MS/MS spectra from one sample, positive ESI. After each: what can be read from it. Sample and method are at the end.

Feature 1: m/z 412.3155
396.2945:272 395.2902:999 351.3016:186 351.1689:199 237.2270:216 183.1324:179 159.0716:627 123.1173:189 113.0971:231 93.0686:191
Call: Precursor loses NH3 to 395.2902. By mass alone: 123.1173 C9H15+. RT 349 s.

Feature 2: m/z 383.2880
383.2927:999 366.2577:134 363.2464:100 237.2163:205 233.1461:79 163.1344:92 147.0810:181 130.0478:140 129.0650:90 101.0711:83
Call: Best ion formula, uncertain: C21H39N2O4+. RT 353 s.

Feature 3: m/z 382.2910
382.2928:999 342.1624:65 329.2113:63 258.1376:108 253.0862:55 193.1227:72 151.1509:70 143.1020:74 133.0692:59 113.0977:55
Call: Best ion formula, uncertain: C20H41NNaO4+. Another ion of the same compound would help confirm this. RT 354 s.

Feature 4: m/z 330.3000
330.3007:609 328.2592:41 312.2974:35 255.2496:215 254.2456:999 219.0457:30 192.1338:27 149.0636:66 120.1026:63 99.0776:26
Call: By mass alone: 120.1026 C5H14NO2+. Tentative formulas, best first: C19H40NO3+, score 0.24. RT 378 s.

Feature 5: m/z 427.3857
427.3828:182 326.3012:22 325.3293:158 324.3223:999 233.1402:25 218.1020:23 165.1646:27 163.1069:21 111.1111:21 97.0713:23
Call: Best ion formula, uncertain: C25H51N2O3+. This scan alone may not settle the call. Some main peaks are unassigned, so the spectrum may be mixed. RT 384 s.

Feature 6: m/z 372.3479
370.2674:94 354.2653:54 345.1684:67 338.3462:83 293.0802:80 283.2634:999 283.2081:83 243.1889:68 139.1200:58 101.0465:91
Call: Best ion formula, uncertain: C22H46NO3+. Estimated probability 0.57. RT 389 s.

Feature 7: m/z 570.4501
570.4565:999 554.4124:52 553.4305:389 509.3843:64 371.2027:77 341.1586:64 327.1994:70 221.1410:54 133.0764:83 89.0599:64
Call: Likely formula C29H60O9 ([M+NH4]+, ion C29H64NO9+). Likely class: Organooxygen compounds. This scan alone may not settle the call. Estimated probability 0.85. RT 401 s.
Structure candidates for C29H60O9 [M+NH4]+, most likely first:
- 0.27 CCCCCCCCCCCCCOCCOCCOCCOCCOCCOCCOCCOCCO
- 0.06 CC(C)CCCCCCCCCCOCCOCCOCCOCCOCCOCCOCCOCCO
- 0.67 something else

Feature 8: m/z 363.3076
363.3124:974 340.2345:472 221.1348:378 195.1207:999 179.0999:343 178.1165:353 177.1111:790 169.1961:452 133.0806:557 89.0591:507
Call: Tentatively 3,6,9,12-Tetraoxatetracosan-1-ol, CCCCCCCCCCCCOCCOCCOCCOCCO or a related isomer (C20H42O5, [M+H]+). Some main peaks are unassigned, so the spectrum may be mixed. RT 401 s.

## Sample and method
Source: Homo sapiens
Instrument: maXis
Study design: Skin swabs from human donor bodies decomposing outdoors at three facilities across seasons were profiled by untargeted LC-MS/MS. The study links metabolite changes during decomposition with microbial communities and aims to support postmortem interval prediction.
Sample: clinical group: deceased; extract: 80% methanol; treatment: decomposition of donor body outdoors; method: reverse phase C18, positive ESI, maXis II; material: skin swab
Project: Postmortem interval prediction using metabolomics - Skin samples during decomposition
